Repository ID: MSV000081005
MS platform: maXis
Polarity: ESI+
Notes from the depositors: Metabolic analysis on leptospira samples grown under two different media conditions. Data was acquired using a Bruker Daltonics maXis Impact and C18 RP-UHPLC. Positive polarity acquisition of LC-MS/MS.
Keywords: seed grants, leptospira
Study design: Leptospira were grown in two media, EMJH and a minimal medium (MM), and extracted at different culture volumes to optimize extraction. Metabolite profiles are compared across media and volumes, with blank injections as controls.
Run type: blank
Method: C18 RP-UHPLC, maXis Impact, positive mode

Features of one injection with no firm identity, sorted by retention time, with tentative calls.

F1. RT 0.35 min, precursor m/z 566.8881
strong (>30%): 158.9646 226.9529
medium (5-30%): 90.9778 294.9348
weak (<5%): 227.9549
Reads as inorganic or metal-containing ion.

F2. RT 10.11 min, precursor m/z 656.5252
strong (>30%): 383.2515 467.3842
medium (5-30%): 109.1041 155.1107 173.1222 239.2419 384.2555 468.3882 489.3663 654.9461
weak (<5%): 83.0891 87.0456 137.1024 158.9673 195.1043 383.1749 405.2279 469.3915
Ion formula probably C41H70NO5+.

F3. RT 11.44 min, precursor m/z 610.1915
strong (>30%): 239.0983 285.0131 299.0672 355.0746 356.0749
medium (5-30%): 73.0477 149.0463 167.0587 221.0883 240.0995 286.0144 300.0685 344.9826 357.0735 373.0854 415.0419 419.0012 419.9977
Reads as siloxane background ion.

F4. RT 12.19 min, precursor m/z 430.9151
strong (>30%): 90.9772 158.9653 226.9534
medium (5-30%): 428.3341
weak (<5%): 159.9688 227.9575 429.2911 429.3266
Reads as inorganic or metal-containing ion.

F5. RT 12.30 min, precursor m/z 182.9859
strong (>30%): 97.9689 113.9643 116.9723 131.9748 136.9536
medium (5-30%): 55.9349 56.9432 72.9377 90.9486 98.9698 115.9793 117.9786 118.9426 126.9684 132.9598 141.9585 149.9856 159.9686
Reads as inorganic or metal-containing ion.
